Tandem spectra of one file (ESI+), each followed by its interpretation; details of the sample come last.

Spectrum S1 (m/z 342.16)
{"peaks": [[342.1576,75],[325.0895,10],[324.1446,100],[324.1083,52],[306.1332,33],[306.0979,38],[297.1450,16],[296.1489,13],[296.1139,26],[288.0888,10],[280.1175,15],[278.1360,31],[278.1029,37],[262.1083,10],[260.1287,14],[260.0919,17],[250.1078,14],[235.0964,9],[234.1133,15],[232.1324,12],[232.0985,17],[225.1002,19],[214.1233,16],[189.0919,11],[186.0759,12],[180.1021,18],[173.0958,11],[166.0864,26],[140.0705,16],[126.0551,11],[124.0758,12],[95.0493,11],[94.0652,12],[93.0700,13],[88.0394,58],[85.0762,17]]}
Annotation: Likely metal adduct ion. Estimated probability 0.53. Retention time: 2.6 min.

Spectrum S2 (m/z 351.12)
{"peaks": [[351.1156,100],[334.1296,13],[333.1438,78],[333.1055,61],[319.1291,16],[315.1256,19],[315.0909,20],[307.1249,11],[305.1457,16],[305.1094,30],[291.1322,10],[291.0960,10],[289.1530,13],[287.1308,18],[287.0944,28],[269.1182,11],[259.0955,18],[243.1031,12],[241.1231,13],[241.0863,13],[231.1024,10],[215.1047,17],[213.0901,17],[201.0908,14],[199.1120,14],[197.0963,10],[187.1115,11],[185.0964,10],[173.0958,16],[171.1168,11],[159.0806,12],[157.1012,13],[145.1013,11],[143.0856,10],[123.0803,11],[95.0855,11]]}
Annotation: By mass alone: 173.0958 C12H13O+, 171.1168 C13H15+, 143.0856 C11H11+, 123.0803 C8H11O+, 95.0855 C7H11+. Formula: undetermined. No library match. Retention time: 2.6 min.

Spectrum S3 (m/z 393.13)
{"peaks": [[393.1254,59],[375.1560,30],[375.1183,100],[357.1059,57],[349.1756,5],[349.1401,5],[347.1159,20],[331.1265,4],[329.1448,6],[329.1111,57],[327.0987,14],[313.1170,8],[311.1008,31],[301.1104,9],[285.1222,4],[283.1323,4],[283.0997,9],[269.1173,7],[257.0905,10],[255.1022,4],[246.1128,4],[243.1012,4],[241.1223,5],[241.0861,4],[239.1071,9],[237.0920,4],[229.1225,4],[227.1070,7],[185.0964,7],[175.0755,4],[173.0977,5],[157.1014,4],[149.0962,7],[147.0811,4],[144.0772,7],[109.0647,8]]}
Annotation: By mass alone: 149.0962 C10H13O+, 144.0772 C5H10N3O2+, 109.0647 C7H9O+. Formula: undetermined. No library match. Retention time: 2.6 min.

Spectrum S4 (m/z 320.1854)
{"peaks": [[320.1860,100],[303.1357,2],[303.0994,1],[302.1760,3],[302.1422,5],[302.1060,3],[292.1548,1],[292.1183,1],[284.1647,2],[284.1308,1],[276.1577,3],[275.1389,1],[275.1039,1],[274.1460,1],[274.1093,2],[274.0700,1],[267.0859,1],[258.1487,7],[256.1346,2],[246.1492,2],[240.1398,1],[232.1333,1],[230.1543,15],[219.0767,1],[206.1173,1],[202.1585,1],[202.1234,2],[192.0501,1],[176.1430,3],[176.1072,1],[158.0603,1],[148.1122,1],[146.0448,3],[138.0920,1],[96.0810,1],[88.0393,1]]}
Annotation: By mass alone: 148.1122 C10H14N+, 146.0448 C5H8NO4+, 96.0810 C6H10N+, 88.0393 C3H6NO2+. Formula: undetermined. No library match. Retention time: 2.6 min.

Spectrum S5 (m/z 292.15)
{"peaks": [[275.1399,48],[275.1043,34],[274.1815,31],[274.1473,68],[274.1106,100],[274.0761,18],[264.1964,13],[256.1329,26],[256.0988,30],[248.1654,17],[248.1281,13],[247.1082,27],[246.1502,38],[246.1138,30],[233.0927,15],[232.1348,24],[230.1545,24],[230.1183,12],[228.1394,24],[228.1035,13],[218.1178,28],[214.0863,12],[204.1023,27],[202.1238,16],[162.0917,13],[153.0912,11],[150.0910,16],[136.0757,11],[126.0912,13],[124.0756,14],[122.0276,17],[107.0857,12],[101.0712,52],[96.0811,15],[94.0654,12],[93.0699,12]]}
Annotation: By mass alone: 150.0910 C9H12NO+, 136.0757 C8H10NO+, 126.0912 C7H12NO+, 124.0756 C7H10NO+, 107.0857 C8H11+, 101.0712 C4H9N2O+, 96.0811 C6H10N+, 94.0654 C6H8N+, 93.0699 C7H9+. Formula: undetermined. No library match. Retention time: 2.7 min.

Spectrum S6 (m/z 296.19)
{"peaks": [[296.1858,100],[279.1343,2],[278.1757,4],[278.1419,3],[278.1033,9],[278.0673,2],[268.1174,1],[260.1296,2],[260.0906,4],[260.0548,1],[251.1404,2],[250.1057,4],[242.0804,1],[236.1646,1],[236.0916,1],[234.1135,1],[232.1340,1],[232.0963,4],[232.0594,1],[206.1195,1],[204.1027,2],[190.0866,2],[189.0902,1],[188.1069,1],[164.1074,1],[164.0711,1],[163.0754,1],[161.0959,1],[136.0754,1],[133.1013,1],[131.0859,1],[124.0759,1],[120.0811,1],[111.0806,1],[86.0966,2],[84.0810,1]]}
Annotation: By mass alone: 131.0859 C10H11+, 120.0811 C8H10N+, 86.0966 C5H12N+, 84.0810 C5H10N+. Formula: undetermined. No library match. Retention time: 2.7 min.

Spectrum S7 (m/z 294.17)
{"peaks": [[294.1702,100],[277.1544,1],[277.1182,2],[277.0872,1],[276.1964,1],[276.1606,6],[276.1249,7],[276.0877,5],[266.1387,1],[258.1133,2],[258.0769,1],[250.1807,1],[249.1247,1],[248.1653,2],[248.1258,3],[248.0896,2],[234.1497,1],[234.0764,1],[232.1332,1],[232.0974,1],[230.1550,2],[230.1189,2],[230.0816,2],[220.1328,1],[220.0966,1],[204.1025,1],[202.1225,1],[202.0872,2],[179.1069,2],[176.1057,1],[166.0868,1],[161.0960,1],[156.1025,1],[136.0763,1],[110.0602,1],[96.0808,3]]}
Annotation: By mass alone: 166.0868 C9H12NO2+, 156.1025 C8H14NO2+, 136.0763 C8H10NO+, 110.0602 C6H8NO+, 96.0808 C6H10N+. Formula: undetermined. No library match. Retention time: 2.7 min.

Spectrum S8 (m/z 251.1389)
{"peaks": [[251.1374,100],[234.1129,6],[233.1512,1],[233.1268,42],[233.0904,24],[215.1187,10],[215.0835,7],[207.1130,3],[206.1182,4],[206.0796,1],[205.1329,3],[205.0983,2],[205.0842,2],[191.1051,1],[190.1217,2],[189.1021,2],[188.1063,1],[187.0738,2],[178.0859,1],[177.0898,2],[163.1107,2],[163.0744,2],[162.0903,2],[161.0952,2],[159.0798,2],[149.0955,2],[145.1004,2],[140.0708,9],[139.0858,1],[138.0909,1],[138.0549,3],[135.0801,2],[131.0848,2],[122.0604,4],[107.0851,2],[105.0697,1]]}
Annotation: By mass alone: 140.0708 C7H10NO2+, 138.0549 C7H8NO2+, 135.0801 C9H11O+, 122.0604 C7H8NO+. Formula: undetermined. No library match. Retention time: 2.7 min.

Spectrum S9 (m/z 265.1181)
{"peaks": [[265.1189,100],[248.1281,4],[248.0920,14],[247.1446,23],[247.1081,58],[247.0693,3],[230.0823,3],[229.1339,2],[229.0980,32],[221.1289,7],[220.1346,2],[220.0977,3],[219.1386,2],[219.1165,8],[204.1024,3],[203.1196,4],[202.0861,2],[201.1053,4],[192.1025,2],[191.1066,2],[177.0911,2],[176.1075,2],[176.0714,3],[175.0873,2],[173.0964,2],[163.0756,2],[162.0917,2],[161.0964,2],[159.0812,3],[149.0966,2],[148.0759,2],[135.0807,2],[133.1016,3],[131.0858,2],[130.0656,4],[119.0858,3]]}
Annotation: By mass alone: 130.0656 C9H8N+, 119.0858 C9H11+. Formula: undetermined. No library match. Retention time: 2.7 min.

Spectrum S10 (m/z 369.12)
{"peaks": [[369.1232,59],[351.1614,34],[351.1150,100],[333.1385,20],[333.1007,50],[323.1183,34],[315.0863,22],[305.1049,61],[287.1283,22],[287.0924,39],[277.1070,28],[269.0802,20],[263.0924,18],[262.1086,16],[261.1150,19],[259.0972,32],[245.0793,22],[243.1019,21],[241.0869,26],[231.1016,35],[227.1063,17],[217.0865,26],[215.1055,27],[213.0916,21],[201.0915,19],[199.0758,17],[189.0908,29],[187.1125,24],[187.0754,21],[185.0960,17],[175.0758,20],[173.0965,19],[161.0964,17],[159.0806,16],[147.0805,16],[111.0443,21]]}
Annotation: By mass alone: 111.0443 C6H7O2+. Formula: undetermined. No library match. Retention time: 2.7 min.

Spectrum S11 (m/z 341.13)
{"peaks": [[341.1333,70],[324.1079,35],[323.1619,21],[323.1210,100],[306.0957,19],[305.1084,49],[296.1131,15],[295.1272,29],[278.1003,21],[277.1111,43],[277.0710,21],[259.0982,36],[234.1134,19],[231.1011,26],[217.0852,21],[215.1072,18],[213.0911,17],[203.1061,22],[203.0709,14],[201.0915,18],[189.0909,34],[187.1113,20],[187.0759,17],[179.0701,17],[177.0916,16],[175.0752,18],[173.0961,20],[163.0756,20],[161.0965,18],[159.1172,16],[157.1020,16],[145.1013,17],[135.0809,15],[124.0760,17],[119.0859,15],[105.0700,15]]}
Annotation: By mass alone: 135.0809 C9H11O+, 124.0760 C7H10NO+, 119.0859 C9H11+, 105.0700 C8H9+. Formula: undetermined. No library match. Retention time: 2.7 min.

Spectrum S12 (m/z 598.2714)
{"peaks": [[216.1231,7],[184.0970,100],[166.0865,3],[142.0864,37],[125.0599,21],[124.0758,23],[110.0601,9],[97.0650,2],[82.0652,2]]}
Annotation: By mass alone: 142.0864 C7H12NO2+, 125.0599 C7H9O2+, 124.0758 C7H10NO+, 110.0601 C6H8NO+. Formula: undetermined. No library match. Retention time: 2.7 min.

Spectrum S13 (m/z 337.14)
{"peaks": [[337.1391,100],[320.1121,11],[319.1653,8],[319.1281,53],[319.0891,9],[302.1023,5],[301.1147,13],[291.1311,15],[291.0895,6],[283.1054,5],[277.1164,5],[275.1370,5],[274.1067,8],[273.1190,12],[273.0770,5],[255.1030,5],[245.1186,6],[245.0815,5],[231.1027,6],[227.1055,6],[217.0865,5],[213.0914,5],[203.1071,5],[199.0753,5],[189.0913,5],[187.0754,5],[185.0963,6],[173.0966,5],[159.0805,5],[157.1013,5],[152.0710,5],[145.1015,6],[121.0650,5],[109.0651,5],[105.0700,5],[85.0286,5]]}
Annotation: By mass alone: 152.0710 C8H10NO2+, 121.0650 C8H9O+, 109.0651 C7H9O+, 105.0700 C8H9+, 85.0286 C4H5O2+. Formula: undetermined. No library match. Retention time: 2.8 min.

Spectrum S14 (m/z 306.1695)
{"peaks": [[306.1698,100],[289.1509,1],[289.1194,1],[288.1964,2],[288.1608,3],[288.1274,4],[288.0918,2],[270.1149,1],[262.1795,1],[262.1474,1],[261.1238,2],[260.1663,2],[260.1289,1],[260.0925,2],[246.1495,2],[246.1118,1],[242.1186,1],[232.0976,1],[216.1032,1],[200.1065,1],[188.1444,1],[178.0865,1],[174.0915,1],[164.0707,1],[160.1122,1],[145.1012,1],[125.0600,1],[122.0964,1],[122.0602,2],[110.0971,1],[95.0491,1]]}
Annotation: By mass alone: 160.1122 C11H14N+, 125.0600 C7H9O2+, 122.0964 C8H12N+, 122.0602 C7H8NO+, 95.0491 C6H7O+. Formula: undetermined. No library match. Retention time: 2.8 min.

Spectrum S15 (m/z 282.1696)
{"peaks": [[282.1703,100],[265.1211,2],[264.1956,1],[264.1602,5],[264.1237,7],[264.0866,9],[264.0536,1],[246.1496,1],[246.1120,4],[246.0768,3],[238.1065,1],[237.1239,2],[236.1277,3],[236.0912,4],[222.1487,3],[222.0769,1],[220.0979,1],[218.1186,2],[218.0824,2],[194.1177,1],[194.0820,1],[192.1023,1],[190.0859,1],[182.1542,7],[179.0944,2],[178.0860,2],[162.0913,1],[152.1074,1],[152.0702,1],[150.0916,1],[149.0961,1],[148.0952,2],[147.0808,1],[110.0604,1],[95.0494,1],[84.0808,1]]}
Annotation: By mass alone: 152.1074 C9H14NO+, 150.0916 C9H12NO+, 149.0961 C10H13O+, 110.0604 C6H8NO+, 95.0494 C6H7O+, 84.0808 C5H10N+. Formula: undetermined. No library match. Retention time: 2.8 min.

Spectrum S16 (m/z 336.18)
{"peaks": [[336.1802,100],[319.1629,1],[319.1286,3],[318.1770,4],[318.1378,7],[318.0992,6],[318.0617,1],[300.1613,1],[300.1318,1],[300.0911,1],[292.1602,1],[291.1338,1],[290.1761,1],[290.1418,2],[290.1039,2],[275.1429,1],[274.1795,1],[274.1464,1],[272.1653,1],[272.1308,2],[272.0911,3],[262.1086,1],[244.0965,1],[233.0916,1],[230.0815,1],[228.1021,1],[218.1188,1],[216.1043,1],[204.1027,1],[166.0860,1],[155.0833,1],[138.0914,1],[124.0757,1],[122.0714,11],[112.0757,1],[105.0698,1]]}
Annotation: By mass alone: 138.0914 C8H12NO+, 124.0757 C7H10NO+, 122.0714 C6H8N3+, 112.0757 C6H10NO+, 105.0698 C8H9+. Formula: undetermined. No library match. Retention time: 2.8 min.

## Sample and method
Source given for the study: environmental samples
Instrument: Q Exactive
Preparation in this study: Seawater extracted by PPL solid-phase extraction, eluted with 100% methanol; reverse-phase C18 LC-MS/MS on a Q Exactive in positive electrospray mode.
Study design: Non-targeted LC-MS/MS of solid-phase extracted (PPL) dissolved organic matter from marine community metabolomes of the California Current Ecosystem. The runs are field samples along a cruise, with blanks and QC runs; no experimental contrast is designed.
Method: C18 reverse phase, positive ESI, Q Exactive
Latitude and longitude as deposited: 34.85 N, 121.51 W
Extract: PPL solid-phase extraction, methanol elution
Material: seawater dissolved organic matter
Dataset: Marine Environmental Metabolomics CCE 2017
